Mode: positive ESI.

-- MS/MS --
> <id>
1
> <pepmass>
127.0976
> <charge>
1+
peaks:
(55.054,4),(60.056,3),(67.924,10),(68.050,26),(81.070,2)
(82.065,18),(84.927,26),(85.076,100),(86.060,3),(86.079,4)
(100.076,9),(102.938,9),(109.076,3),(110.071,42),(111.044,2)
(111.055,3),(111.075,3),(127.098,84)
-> C5H11N4+; most likely C5H10N4 as [M+H]+. No structure assigned. Likely class: Organonitrogen compounds. Observed at 22.9 min. Collision energy 53.
Structure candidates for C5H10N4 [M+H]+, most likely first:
2-(3-cyanopropyl)guanidine, N#CCCCN=C(N)N 0.49
5,6-dihydro-1H-pyridazine-2-carboximidamide, N=C(N)N1C=CCCN1 0.04
something else 0.47
Fragment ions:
68.050 C4H6N+ loss of CH5N3
85.076 C4H9N2+ loss of CH2N2
110.071 C5H8N3+ loss of NH3
127.098 precursor

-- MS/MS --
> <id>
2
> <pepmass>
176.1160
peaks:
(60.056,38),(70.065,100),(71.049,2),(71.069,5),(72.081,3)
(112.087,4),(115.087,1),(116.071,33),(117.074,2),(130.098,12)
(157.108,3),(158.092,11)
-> Fragments with one fitting formula: 130.098 C5H12N3O+, 116.071 C5H10NO2+, 70.065 C4H8N+. Commonly read as 70.065 (proline immonium), though other structures fit. The spectrum may be mixed. Observed at 22.9 min. Collision energy 53.

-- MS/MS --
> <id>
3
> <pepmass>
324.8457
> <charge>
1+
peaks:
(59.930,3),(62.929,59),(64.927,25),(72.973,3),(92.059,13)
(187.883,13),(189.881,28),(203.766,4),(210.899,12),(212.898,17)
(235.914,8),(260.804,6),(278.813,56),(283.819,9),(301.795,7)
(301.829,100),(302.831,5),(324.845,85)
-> Reads as inorganic or metal-containing ion. Observed at 22.9 min. Collision energy 53.

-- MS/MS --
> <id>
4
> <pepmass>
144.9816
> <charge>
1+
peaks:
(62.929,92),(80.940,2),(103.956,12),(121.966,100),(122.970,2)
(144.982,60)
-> Reads as inorganic or metal-containing ion. Observed at 22.9 min. Collision energy 53.

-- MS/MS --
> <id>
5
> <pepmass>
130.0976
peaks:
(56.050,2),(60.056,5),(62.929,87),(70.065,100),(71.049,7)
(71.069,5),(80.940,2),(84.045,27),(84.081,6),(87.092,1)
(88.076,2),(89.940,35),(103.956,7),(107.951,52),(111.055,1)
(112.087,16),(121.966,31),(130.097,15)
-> Tentative composition C5H12N3O+. Much of the strong signal is not assigned to this ion. Observed at 22.9 min. Collision energy 53.

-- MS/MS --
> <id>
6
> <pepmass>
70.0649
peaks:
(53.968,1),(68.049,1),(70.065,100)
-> Ion formula C4H8N+; adduct and structure open. May be an in-source fragment. Observed at 23.0 min. Collision energy 53.

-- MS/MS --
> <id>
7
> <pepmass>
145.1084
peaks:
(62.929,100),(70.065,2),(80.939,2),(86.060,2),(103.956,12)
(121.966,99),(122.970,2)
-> Tentative composition C5H13N4O+. This spectrum alone may not be enough to confirm it. Much of the strong signal is not assigned to this ion. The spectrum may be mixed. Observed at 23.1 min. Collision energy 53.

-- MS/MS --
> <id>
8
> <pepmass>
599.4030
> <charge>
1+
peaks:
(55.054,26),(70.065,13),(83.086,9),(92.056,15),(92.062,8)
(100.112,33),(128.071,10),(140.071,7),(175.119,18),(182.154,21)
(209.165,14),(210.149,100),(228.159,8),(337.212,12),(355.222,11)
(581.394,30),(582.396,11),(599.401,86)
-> Precursor loses H2O to 581.394. Fragments with one fitting formula: 140.071 C7H10NO2+, 128.071 C6H10NO2+, 100.112 C6H14N+, 83.086 C6H11+, 70.065 C4H8N+, 55.054 C4H7+. Observed at 23.1 min. Collision energy 53.

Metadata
Acquired on: Thermo Q Exactive Orbitrap
Study design: Ovarian cancer cell lines OVCAR-5 and CaOV3 and their carboplatin-resistant derivatives were compared by untargeted metabolomics to find features of chemoresistance. Media-only controls, extraction blanks and pooled QCs were also run.
Method: MS/MS positive mode
Run type: pooled QC
Run details: chromatography: HILIC; SeQuant ZIC-pHILIC (150 x 4.2 mm, 5 um); material: Cultured cells
Title: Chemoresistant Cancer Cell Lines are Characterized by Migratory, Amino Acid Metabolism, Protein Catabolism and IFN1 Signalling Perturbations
